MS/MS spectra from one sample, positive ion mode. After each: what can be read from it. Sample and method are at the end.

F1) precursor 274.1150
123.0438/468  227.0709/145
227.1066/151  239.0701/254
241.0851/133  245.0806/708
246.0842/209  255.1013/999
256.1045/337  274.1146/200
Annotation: C16H17O4+; most likely C16H16O4 as [M+H]+. No structure assigned. What was isolated is the M+1 isotope of that ion. Confidence 0.83. Retention time: 524 s.

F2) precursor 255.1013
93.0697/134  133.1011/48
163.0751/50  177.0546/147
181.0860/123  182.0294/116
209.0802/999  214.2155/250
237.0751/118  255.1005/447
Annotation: Composition C16H15O3+; not identified further. Another ion of the same compound would help confirm this. Some main peaks are unassigned, so the spectrum may be mixed. Retention time: 524 s.

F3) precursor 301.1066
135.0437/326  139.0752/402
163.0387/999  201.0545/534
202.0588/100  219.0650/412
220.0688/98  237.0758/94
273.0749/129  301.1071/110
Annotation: C17H17O5+; most likely C17H16O5 as [M+H]+. No structure assigned. Confidence 0.84. Retention time: 528 s.
Peak formulas, by exact mass: 135.0437 = C8H7O2+; 139.0752 = C8H11O2+; 163.0387 = C9H7O3+; 201.0545 = C12H9O3+; 219.0650 = C12H11O4+; 237.0758 = C12H13O5+; 273.0749 = C15H13O5+; 301.1071 = C17H17O5+ (precursor)

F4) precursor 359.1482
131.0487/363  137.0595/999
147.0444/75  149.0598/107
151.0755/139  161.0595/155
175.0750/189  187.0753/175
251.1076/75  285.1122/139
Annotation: [M+H-H2O]+ of C20H24O7; best candidate, uncertain: COc1cc(C(O)C(CO)Oc2ccc(C=CCO)cc2OC)ccc1O. Confidence 0.57. Retention time: 528 s.
Peak formulas, by exact mass: 131.0487 = C9H7O+; 137.0595 = C8H9O2+; 147.0444 = C9H7O2+; 149.0598 = C9H9O2+; 151.0755 = C9H11O2+; 161.0595 = C10H9O2+; 175.0750 = C11H11O2+; 187.0753 = C12H11O2+; 285.1122 = C17H17O4+
Ranked candidates for C20H24O7 [M+H-H2O]+: COc1cc(C(O)C(CO)Oc2ccc(C=CCO)cc2OC)ccc1O (0.57); not listed (0.43)

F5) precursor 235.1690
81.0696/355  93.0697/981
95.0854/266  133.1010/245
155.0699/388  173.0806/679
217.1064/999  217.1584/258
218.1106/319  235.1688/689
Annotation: C15H23O2+; most likely C15H22O2 as [M+H]+. No structure assigned. Confidence 0.89. Retention time: 528 s.
Peak formulas, by exact mass: 81.0696 = C6H9+; 93.0697 = C7H9+; 95.0854 = C7H11+; 133.1010 = C10H13+; 217.1584 = C15H21O+; 235.1688 = C15H23O2+ (precursor)

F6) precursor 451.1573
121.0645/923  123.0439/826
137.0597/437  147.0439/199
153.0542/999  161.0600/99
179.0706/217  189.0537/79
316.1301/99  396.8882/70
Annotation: Ion formula probably C22H27O10+. Confidence 0.80. Retention time: 530 s.
Peak formulas, by exact mass: 121.0645 = C8H9O+; 123.0439 = C7H7O2+; 137.0597 = C8H9O2+; 147.0439 = C9H7O2+; 153.0542 = C8H9O3+; 161.0600 = C10H9O2+; 179.0706 = C10H11O3+; 189.0537 = C11H9O3+

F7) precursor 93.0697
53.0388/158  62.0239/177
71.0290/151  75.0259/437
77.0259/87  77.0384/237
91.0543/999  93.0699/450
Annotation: Composition C7H9+; not identified further. May be an in-source fragment. Retention time: 531 s.

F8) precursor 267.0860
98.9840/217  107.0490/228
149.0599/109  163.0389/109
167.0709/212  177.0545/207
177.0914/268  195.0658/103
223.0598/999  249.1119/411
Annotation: C13H15O6+; most likely C13H14O6 as [M+H]+. No structure assigned. Confidence 0.87. Retention time: 532 s.
Peak formulas, by exact mass: 107.0490 = C7H7O+; 149.0599 = C9H9O2+; 163.0389 = C9H7O3+; 167.0709 = C9H11O3+; 177.0545 = C10H9O3+; 177.0914 = C11H13O2+; 195.0658 = C10H11O4+; 223.0598 = C11H11O5+

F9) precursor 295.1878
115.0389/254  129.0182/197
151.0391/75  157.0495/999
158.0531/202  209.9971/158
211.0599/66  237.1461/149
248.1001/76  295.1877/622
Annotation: Small ions: 115.0389 C5H7O3+. Retention time: 533 s.

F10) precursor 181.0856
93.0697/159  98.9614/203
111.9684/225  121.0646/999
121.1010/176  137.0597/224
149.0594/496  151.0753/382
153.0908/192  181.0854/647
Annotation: C10H13O3+; most likely C10H12O3 as [M+H]+. No structure assigned. Confidence 0.74. Retention time: 533 s.
Peak formulas, by exact mass: 93.0697 = C7H9+; 121.0646 = C8H9O+; 137.0597 = C8H9O2+; 149.0594 = C9H9O2+; 151.0753 = C9H11O2+; 153.0908 = C9H13O2+; 181.0854 = C10H13O3+ (precursor)
Ranked candidates for C10H14O4 [M+H-H2O]+: 1-(3,4-Dimethoxyphenyl)-1,2-ethanediol, COc1ccc(C(O)CO)cc1OC (0.17); not listed (0.83)

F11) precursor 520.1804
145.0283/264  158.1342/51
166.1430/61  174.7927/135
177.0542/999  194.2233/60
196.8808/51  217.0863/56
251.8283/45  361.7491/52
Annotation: Ion formula probably C25H30NO11+. Confidence 0.63. Retention time: 534 s.
Peak formulas, by exact mass: 145.0283 = C9H5O2+; 177.0542 = C10H9O3+; 217.0863 = C13H13O3+

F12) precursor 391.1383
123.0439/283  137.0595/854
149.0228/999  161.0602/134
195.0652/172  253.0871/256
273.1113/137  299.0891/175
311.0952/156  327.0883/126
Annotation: Ion formula probably C20H23O8+. Confidence 0.84. Retention time: 534 s.
Peak formulas, by exact mass: 123.0439 = C7H7O2+; 137.0595 = C8H9O2+; 149.0228 = C8H5O3+; 161.0602 = C10H9O2+; 195.0652 = C10H11O4+; 273.1113 = C16H17O4+
Ranked candidates for C20H22O8 [M+H]+: COc1cc(C2Oc3c(OC)cc(C(=O)C(O)CO)cc3C2CO)ccc1O (0.11); not listed (0.89)

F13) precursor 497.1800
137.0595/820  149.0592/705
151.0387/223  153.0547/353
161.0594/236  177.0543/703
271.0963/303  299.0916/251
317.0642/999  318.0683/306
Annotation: C27H29O9+; most likely C27H28O9 as [M+H]+. No structure assigned. Confidence 0.71. Retention time: 534 s.
Peak formulas, by exact mass: 137.0595 = C8H9O2+; 149.0592 = C9H9O2+; 151.0387 = C8H7O3+; 153.0547 = C8H9O3+; 161.0594 = C10H9O2+; 177.0543 = C10H9O3+; 271.0963 = C16H15O4+; 299.0916 = C17H15O5+; 317.0642 = C16H13O7+

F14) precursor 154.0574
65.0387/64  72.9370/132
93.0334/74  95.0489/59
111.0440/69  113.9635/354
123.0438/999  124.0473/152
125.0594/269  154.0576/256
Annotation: No annotation. Retention time: 538 s.

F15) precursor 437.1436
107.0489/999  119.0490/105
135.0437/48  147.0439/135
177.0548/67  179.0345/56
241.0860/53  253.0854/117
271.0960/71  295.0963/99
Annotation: C21H25O10+; most likely C21H24O10 as [M+H]+. No structure assigned. Class: Linear 1,3-diarylpropanoids. Confidence 0.99. Retention time: 539 s.
Peak formulas, by exact mass: 107.0489 = C7H7O+; 119.0490 = C8H7O+; 135.0437 = C8H7O2+; 147.0439 = C9H7O2+; 177.0548 = C10H9O3+; 179.0345 = C9H7O4+; 241.0860 = C15H13O3+; 253.0854 = C16H13O3+; 271.0960 = C16H15O4+; 295.0963 = C18H15O4+
Ranked candidates for C21H24O10 [M+H]+: Coatlin A, O=C(c1ccc(O)c(C2OC(CO)C(O)C(O)C2O)c1O)C(O)Cc1ccc(O)cc1 (0.30); O=C(CC(O)c1ccc(O)cc1)c1ccc(O)c(C2OC(CO)C(O)C(O)C2O)c1O (0.03); not listed (0.67)

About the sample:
Organisms in the study include: Aspergillaceae sp., Meruliaceae sp.
Instrument: Q Exactive Plus
Study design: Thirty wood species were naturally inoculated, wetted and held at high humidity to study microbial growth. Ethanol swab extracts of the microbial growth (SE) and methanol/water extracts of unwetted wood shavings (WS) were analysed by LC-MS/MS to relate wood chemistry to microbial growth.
Sample metadata: material: unwetted wood shavings; extract: 50/50 methanol/water
Project: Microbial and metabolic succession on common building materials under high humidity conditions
